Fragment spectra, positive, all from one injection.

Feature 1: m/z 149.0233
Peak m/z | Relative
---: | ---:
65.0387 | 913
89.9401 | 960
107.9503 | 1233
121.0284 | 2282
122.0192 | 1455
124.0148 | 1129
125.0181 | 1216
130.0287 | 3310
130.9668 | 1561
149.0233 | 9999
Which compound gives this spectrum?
Mass differences fit CO to 121.0284. Tentative composition C8H5O3+. The call may need more than this one scan. It comes off at 118 s.

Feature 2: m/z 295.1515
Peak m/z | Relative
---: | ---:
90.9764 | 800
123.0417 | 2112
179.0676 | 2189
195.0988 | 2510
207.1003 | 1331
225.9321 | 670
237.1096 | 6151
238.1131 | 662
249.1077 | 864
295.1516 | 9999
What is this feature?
Fragment formulas: 237.1096 C11H18NaO4+, 195.0988 C9H16NaO3+, 179.0676 C8H12NaO3+. Ion C14H24NaO5+, likely [M+Na]+ of C14H24O5; structure open. It comes off at 119 s.
Candidates for C14H24O5 [M+Na]+, with the chance of each: CC(CC1COC(C)(C)O1)C1OC(C)(C)OC1C=O: 0.05 | CC=CC1OC(C)(C)OC1C(O)C1COC(C)(C)O1: 0.05 | other: 0.90

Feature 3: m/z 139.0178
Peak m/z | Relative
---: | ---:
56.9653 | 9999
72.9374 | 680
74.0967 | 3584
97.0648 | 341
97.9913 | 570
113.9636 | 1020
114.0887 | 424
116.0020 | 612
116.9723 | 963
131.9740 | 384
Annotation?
Reads as inorganic or metal-containing ion. It comes off at 126 s.

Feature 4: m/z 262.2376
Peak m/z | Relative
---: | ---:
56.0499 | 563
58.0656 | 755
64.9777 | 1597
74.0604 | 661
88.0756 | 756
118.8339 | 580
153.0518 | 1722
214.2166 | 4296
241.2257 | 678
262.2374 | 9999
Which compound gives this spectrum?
Assigned ions: 214.2166 C13H28NO+, 88.0756 C4H10NO+, 74.0604 C3H8NO+, 58.0656 C3H8N+. Tentative composition C14H32NO3+. It comes off at 134 s.

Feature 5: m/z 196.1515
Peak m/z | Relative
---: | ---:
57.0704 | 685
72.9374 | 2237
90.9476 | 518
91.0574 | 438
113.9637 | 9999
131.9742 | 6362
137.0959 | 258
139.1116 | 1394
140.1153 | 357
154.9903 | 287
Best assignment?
No confident match or formula. It comes off at 152 s.

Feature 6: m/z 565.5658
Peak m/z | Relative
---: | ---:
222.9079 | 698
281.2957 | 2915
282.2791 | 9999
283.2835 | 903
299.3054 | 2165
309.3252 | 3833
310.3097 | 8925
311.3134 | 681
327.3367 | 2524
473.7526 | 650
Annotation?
Peaks explained: 310.3097 C20H40NO+, 282.2791 C18H36NO+. Likely N-[2-(hexadecanoylamino)ethyl]octadecanamide, CCCCCCCCCCCCCCCCCC(=O)NCCNC(=O)CCCCCCCCCCCCCCC or a close isomer (C36H72N2O2, [M+H]+). Likely class: Fatty Acyls. It comes off at 155 s.
Candidates for C36H72N2O2 [M+H]+, with the chance of each: N-[2-(hexadecanoylamino)ethyl]octadecanamide, CCCCCCCCCCCCCCCCCC(=O)NCCNC(=O)CCCCCCCCCCCCCCC: 0.73 | other: 0.27

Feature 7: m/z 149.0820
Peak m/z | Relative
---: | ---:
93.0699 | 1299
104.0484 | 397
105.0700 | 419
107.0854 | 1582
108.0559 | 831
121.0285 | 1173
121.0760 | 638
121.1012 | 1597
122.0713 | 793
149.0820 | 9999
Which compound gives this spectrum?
Mass differences fit HCN to 122.0713. Peaks explained: 122.0713 C6H8N3+, 108.0559 C5H6N3+. Tentative composition C7H9N4+. It comes off at 160 s.

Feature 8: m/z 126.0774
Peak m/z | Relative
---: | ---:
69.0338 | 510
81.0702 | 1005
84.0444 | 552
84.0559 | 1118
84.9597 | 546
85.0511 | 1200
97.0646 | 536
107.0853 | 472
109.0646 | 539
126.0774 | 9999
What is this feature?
Composition C4H8N5+; not identified further. It comes off at 161 s.

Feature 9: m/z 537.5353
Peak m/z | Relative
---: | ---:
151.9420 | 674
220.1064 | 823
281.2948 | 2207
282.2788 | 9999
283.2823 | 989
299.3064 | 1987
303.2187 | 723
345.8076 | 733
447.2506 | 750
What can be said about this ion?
Peaks explained: 299.3064 C18H39N2O+, 282.2788 C18H36NO+, 281.2948 C18H37N2+. [M+H]+ of C34H68N2O2; a weak lead is N-[2-(hexadecanoylamino)ethyl]hexadecanamide, CCCCCCCCCCCCCCCC(=O)NCCNC(=O)CCCCCCCCCCCCCCC or something close to it. Likely class: Fatty Acyls. It comes off at 237 s.
Candidates for C34H68N2O2 [M+H]+, with the chance of each: N-[2-(hexadecanoylamino)ethyl]hexadecanamide, CCCCCCCCCCCCCCCC(=O)NCCNC(=O)CCCCCCCCCCCCCCC: 0.66 | other: 0.34

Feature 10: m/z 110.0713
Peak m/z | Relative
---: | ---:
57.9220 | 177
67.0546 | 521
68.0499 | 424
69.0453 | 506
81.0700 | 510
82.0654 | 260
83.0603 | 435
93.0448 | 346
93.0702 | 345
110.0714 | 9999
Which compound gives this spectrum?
Mass differences fit NH3 to 93.0448, HCN to 83.0603. Main product ions: 83.0603 C4H7N2+, 69.0453 C3H5N2+, 68.0499 C4H6N+. Composition C5H8N3+; not identified further. It comes off at 239 s.

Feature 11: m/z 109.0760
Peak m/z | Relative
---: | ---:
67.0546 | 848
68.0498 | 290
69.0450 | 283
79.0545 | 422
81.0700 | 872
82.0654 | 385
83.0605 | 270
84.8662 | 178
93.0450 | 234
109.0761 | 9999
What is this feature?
Mass differences fit HCN to 82.0654. Assigned ions: 93.0450 C5H5N2+, 83.0605 C4H7N2+, 82.0654 C5H8N+, 69.0450 C3H5N2+, 68.0498 C4H6N+, 67.0546 C5H7+. Composition C6H9N2+; not identified further. It comes off at 272 s.

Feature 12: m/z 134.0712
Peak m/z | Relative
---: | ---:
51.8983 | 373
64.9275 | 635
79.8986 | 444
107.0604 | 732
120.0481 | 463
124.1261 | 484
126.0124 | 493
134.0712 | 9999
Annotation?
Mass differences fit HCN to 107.0604. Composition C7H8N3+; not identified further. It comes off at 289 s.

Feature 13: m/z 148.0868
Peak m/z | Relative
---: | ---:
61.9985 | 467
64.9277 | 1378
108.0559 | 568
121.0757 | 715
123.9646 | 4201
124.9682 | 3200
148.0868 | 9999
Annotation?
Mass differences fit HCN to 121.0757. Tentative composition C8H10N3+. The call may need more than this one scan. It comes off at 309 s.

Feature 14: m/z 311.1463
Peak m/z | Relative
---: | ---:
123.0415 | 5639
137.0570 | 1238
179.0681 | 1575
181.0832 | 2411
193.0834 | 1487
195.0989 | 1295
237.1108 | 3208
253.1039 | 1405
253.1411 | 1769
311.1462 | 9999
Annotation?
Fragments: 253.1411 C12H22NaO4+, 237.1108 C11H18NaO4+, 181.0832 C8H14NaO3+, 123.0415 C5H8NaO2+. Ion C14H24NaO6+, likely [M+Na]+ of C14H24O6; structure open. It comes off at 347 s.

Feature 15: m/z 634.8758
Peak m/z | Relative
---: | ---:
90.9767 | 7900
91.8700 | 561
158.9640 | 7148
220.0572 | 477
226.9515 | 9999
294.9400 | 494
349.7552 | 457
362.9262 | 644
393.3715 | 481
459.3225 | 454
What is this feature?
Reads as inorganic or metal-containing ion. It comes off at 354 s.

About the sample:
Mass spectrometer: Q Exactive
Run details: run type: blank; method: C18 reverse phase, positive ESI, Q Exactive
Study: SD Zoo - Rhino fecal samples 2019
